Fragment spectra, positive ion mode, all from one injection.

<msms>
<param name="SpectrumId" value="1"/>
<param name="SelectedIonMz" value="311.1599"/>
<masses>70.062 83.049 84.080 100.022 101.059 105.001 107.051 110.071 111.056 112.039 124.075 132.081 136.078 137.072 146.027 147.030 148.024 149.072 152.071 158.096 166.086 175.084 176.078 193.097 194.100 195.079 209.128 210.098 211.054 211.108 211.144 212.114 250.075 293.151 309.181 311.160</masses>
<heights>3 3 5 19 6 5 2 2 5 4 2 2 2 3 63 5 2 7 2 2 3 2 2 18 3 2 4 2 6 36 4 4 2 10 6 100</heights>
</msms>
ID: Mass differences fit H2O to 293.151. Small ions: 111.056 C5H7N2O+, 84.080 C5H10N+. Formula: undetermined. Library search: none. RT = 219 s

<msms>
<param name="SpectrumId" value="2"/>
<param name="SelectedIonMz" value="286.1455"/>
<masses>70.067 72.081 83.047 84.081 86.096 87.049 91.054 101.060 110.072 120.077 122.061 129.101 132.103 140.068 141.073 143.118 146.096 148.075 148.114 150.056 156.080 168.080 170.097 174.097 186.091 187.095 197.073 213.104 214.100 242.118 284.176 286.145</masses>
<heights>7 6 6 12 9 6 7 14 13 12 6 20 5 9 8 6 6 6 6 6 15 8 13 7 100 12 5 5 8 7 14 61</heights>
<ion>"" "C4H10N+" "" "C5H10N+" "C5H12N+" "" "C7H7+" "C5H9O2+" "" "" "C7H8NO+" "" "C6H14NO2+" "" "" "" "C10H12N+" "C9H10NO+" "" "C8H8NO2+" "" "" "C12H12N+" "" "C12H12NO+" "" "" "" "" "C15H16NO2+ loss of C2H4O" "" "precursor"</ion>
</msms>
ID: Ion formula probably C17H20NO3+. This spectrum alone may not be enough to confirm it. Estimated probability 0.61. RT = 222 s

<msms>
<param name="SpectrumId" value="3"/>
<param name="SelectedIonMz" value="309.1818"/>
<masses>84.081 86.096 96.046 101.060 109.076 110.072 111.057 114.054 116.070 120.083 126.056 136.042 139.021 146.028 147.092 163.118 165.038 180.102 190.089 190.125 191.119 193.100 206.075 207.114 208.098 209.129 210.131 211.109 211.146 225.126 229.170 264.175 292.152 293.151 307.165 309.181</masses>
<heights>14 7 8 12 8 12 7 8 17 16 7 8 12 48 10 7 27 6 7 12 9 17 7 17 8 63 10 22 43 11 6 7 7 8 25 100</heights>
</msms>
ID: Small ions: 147.092 C9H11N2+, 126.056 C6H8NO2+, 109.076 C6H9N2+, 96.046 C5H6NO+, 86.096 C5H12N+, 84.081 C5H10N+. Formula: undetermined. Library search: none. RT = 223 s

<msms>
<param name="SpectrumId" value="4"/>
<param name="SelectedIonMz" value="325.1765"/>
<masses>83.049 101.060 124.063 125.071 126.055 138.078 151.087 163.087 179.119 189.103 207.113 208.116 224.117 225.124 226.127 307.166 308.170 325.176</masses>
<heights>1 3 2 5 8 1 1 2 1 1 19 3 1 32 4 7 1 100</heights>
<ion>"" "C5H9O2+" "" "C6H9N2O+" "C6H8NO2+" "" "" "C9H11N2O+" "" "" "C11H15N2O2+" "" "" "C11H17N2O3+" "" "C16H23N2O4+ loss of H2O" "" "precursor"</ion>
</msms>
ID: Ion formula probably C16H25N2O5+. This spectrum alone may not be enough to confirm it. Estimated probability 0.54. RT = 224 s

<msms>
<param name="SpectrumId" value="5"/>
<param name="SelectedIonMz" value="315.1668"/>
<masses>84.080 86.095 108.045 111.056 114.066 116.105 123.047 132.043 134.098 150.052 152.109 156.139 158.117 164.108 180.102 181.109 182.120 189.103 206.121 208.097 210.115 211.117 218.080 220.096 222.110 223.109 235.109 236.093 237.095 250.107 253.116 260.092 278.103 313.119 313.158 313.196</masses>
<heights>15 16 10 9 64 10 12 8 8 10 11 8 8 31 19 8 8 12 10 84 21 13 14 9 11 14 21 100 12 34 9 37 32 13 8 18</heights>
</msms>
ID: Small ions: 134.098 C9H12N+, 111.056 C5H7N2O+, 84.080 C5H10N+. Formula: undetermined. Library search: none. RT = 225 s

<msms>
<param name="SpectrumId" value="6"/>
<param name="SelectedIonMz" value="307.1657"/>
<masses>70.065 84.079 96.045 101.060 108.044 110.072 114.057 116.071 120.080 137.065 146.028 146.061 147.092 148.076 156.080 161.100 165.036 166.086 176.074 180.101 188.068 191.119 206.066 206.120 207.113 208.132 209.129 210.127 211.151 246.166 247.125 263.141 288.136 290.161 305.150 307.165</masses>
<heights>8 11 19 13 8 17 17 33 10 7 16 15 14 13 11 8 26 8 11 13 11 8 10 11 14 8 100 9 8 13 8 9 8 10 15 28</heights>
<ion>"C4H8N+" "" "C5H6NO+" "C5H9O2+" "C6H6NO+" "" "" "C5H10NO2+" "C8H10N+" "" "" "C9H8NO+" "C9H11N2+" "C9H10NO+" "C11H10N+" "" "" "C9H12NO2+" "" "" "" "C11H15N2O+" "" "" "C11H15N2O2+" "C12H18NO2+ loss of C4H5NO2" "C11H17N2O2+ loss of C5H6O2" "C15H16N+ loss of CH7NO4" "" "" "" "C14H19N2O3+ loss of C2H4O" "" "" "" "precursor"</ion>
</msms>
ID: Ion formula probably C16H23N2O4+. This spectrum alone may not be enough to confirm it. Estimated probability 0.65. RT = 225 s

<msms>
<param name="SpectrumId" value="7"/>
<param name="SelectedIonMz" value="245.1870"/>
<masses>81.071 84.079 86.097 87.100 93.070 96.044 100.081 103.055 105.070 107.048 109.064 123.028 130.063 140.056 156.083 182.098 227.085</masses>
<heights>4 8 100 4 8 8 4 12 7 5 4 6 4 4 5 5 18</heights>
<ion>"" "" "C5H12N+" "" "C7H9+" "C5H6NO+" "" "C8H7+" "C8H9+" "C7H7O+" "" "" "" "" "" "" ""</ion>
</msms>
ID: Likely formula C12H24N2O3 ([M+H]+, ion C12H25N2O3+). Estimated probability 0.93. RT = 226 s.
Structure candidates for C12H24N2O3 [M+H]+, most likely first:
  Leucylleucine, CC(C)CC(N)C(=O)NC(CC(C)C)C(=O)O 30%
  H-Leu-Ile-OH, CCC(C)C(NC(=O)C(N)CC(C)C)C(=O)O 4%
  H-Ile-Leu-OH, CCC(C)C(N)C(=O)NC(CC(C)C)C(=O)O 3%
  none of these 63%

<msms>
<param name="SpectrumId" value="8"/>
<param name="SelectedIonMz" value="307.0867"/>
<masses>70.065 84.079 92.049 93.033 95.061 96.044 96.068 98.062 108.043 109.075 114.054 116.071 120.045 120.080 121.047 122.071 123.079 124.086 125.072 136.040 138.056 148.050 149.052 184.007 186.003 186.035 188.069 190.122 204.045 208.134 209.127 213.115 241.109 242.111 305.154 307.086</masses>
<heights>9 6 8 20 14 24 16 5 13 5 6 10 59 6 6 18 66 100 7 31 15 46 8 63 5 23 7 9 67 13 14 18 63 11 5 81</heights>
<ion>"C4H8N+" "" "C6H6N+" "C6H5O+" "C5H7N2+" "C5H6NO+" "" "" "C4H4N4+•" "" "" "C5H10NO2+" "C7H6NO+ (*c1ccc(NC=O)cc1)" "C8H10N+" "" "C6H8N3+ (*Nc1nc(C)cc(C)n1)" "C6H9N3+•" "C6H10N3+ (*Nc1nc(C)cc(C)n1)" "C6H9N2O+" "C7H6NO2+" "C7H8NO2+" "C7H6N3O+" "" "C7H6NO3S+ (*S(=O)(=O)c1ccc(NC=O)cc1)" "" "" "" "" "C6H10N3O3S+" "" "" "C12H13N4+ loss of CH2O3S" "C13H13N4O+ loss of H2O2S" "" "" "precursor"</ion>
</msms>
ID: [M+H]+ of C13H14N4O3S, probably Cc1cc(C)nc(NS(=O)(=O)c2ccc(NC=O)cc2)n1. Estimated probability 0.71. RT = 229 s.
Structure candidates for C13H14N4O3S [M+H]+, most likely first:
  Cc1cc(C)nc(NS(=O)(=O)c2ccc(NC=O)cc2)n1 71%
  none of these 29%

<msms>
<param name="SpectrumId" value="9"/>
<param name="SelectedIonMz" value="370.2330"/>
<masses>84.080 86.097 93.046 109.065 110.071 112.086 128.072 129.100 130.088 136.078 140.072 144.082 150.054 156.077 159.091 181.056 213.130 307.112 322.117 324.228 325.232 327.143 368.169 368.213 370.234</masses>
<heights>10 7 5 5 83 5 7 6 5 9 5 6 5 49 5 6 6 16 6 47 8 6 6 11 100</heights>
<ion>"C5H10N+" "C5H12N+" "C5H5N2+" "C7H9O+" "C5H8N3+" "C5H10N3+" "" "" "" "" "C7H10NO2+" "C10H10N+" "" "C6H10N3O2+" "C10H11N2+" "" "" "" "" "C17H30N3O3+ loss of CH2O2" "" "" "" "" "precursor"</ion>
</msms>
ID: Ion formula probably C18H32N3O5+. Estimated probability 0.84. RT = 229 s

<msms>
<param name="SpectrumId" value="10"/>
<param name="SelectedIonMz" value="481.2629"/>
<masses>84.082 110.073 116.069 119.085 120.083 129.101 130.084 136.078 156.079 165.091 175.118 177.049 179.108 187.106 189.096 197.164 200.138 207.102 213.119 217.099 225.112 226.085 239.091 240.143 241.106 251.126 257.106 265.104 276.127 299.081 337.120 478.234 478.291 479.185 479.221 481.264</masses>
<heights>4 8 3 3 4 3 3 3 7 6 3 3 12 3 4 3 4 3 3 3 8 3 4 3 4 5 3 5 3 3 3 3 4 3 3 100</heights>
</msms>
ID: Small ions: 84.082 C5H10N+. Formula: undetermined. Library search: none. RT = 239 s

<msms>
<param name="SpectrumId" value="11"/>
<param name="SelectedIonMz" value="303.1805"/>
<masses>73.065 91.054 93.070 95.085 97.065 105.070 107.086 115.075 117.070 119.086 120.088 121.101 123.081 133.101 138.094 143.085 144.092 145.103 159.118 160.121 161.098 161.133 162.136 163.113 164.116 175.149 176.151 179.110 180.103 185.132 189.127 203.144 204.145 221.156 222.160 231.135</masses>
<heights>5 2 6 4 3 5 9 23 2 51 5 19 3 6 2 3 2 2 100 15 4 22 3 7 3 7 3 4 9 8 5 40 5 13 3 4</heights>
<ion>"C4H9O+" "" "C7H9+" "C7H11+" "" "C8H9+" "C8H11+" "C6H11O2+" "" "C9H11+" "" "C9H13+" "" "C10H13+" "" "" "" "" "C12H15+" "" "" "C12H17+" "" "C11H15O+" "" "C13H19+" "" "" "" "C14H17+" "C13H17O+" "C14H19O+" "" "" "" ""</ion>
</msms>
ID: Likely formula C15H26O6 ([M+H]+, ion C15H27O6+). Estimated probability 0.70. RT = 251 s

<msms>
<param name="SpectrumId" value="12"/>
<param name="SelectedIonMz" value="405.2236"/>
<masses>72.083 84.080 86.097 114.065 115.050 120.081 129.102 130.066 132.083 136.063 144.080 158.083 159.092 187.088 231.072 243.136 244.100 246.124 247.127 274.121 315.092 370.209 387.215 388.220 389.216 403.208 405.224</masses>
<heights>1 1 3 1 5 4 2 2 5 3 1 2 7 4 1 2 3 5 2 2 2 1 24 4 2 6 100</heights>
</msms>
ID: Mass differences fit H2O to 387.215. Small ions: 159.092 C10H11N2+, 130.066 C9H8N+, 120.081 C8H10N+, 115.050 C4H7N2O2+, 86.097 C5H12N+, 84.080 C5H10N+. Formula: undetermined. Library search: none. RT = 252 s

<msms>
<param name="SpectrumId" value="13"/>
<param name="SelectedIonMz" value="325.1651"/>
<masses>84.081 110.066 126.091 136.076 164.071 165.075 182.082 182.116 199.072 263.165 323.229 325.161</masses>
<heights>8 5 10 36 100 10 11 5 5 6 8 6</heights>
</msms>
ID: Ion formula probably C15H26NaO6+. Another ion of the same compound would help confirm this. Some main peaks are unassigned, so the spectrum may be mixed. RT = 256 s

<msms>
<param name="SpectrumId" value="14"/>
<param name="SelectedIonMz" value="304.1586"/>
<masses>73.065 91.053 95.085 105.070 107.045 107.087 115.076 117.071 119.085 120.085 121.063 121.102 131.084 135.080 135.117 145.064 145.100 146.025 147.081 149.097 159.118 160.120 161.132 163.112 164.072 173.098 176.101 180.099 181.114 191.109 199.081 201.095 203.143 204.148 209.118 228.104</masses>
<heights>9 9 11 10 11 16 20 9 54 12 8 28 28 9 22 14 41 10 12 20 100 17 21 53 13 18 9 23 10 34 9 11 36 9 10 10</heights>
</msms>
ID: Small ions: 161.132 C12H17+, 159.118 C12H15+, 135.117 C10H15+, 121.102 C9H13+, 117.071 C9H9+, 105.070 C8H9+, 95.085 C7H11+. Formula: undetermined. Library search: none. RT = 257 s

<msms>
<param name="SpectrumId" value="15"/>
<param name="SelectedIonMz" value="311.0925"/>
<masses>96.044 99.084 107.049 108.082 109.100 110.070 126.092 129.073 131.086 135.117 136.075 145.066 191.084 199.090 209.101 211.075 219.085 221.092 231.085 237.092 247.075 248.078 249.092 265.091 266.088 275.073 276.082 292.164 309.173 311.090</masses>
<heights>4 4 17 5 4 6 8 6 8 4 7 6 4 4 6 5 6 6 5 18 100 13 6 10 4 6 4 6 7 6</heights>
<ion>"" "" "C7H7O+" "" "" "" "" "" "C10H11+" "" "" "C10H9O+" "" "" "" "C14H11O2+" "" "" "" "C16H13O2+ loss of C2H2O3" "C17H11O2+ loss of CH2O2 + H2O" "" "C17H13O2+ loss of CH2O3" "" "" "" "" "" "" "precursor"</ion>
</msms>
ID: Composition C18H15O5+; not identified further. A better scan would help confirm this. Estimated probability 0.95. RT = 257 s

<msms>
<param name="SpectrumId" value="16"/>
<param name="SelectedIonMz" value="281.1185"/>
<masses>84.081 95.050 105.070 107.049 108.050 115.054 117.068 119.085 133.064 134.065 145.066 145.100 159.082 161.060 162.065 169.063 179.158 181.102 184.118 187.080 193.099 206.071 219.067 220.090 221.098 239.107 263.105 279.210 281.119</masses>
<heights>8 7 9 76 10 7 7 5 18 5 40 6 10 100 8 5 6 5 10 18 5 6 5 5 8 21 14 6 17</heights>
<ion>"" "C6H7O+" "C8H9+" "C7H7O+" "" "C9H7+" "" "C9H11+" "C9H9O+" "" "C10H9O+" "" "" "C10H9O2+" "" "" "" "C14H13+" "" "" "" "" "" "" "" "C16H15O2+ loss of C2H2O" "" "" "precursor"</ion>
</msms>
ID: Composition C18H17O3+; not identified further. Estimated probability 1.00. RT = 262 s.
Structure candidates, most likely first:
  Enterolactone, O=C1OCC(Cc2cccc(O)c2)C1Cc1cccc(O)c1 as [M+H-H2O]+ 24%
  O=CC(=Cc1ccc(O)cc1)CC=Cc1ccc(O)cc1 as [M+H]+ 9%
  none of these 67%

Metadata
Species: Rattus norvegicus
Acquired on: impact
Study design: Untargeted LC-MS/MS metabolomics of rat cecal contents arranged in a 96-deep-well plate, with blank wells interleaved between samples.
Sample metadata: material: cecal content; method: C18 reversed-phase UHPLC, positive mode, Bruker maXis Impact
